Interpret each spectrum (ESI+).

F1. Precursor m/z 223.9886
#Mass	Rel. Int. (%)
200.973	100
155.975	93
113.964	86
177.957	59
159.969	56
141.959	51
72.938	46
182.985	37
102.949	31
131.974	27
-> Likely inorganic or metal-containing ion. tR 13.3 min.

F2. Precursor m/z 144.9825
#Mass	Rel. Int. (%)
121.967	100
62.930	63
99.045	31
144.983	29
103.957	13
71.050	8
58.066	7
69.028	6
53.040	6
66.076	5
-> Likely inorganic or metal-containing ion. tR 13.3 min.

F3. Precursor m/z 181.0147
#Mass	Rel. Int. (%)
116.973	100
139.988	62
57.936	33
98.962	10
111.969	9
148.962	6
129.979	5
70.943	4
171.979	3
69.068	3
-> Likely inorganic or metal-containing ion. tR 13.3 min.

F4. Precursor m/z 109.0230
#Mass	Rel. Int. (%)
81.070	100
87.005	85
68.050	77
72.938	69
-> Likely inorganic or metal-containing ion. This scan alone may not settle the call. tR 13.4 min.

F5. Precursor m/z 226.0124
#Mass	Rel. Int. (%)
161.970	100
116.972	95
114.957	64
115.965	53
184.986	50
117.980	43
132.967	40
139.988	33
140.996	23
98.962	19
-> Likely inorganic or metal-containing ion. tR 13.3 min.

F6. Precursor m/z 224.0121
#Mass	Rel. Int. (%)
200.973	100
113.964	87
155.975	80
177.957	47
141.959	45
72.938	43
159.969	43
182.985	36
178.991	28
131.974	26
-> Likely inorganic or metal-containing ion. tR 13.3 min.

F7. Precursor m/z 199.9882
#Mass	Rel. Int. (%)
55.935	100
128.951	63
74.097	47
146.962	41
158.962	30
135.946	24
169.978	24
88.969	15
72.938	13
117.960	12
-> Likely inorganic or metal-containing ion. tR 13.3 min.

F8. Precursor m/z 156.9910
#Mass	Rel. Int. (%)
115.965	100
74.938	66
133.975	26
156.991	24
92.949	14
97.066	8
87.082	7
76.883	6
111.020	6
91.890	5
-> Likely inorganic or metal-containing ion. tR 13.4 min.

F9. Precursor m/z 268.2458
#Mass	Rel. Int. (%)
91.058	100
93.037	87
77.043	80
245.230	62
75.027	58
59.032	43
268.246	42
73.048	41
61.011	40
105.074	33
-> Unassigned. tR 13.3 min.

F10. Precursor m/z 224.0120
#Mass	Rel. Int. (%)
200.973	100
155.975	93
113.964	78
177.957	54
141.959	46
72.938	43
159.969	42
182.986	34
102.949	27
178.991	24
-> Likely inorganic or metal-containing ion. tR 13.4 min.

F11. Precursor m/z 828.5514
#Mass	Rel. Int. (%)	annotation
86.097	100	C5H12N+
184.074	71
146.982	39	C2H5NaO4P+
57.071	23	C4H9+
828.552	22	C46H80NNaO8P+ precursor
71.074	20
125.000	19
67.055	15	C5H7+
60.082	14	C3H10N+
81.071	11	C6H9+
-> Best ion formula, uncertain: C46H80NNaO8P+. Likely class: Glycerophospholipids. tR 13.4 min.

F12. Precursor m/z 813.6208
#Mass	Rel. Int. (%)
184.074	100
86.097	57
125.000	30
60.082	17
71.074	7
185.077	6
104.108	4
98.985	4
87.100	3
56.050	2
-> Small ions: 86.097 C5H12N+, 60.082 C3H10N+. tR 13.3 min.

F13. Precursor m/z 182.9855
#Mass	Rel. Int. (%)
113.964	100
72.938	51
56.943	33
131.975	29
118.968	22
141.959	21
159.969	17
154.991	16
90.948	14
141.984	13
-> Likely inorganic or metal-containing ion. tR 13.4 min.

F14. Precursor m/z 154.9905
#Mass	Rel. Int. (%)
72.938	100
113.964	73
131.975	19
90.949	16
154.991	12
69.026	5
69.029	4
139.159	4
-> Likely inorganic or metal-containing ion. tR 13.4 min.

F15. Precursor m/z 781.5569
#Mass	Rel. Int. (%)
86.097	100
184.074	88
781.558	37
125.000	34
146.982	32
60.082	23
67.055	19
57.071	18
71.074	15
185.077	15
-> A weak lead: PC 34:2, C42H80NO8P, [M+Na]+. What was isolated is the M+1 isotope of that ion. tR 13.3 min.

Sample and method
Organism or sample type: Mus musculus
MS platform: Q Exactive
Preparation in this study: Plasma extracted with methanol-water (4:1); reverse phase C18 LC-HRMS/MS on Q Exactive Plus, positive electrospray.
Strain: C57Bl/6j
Extract: methanol-water (4:1)
Health: healthy
Treatment: antibiotics
Material: blood plasma
Method: C18 positive, Q Exactive Plus
Dataset: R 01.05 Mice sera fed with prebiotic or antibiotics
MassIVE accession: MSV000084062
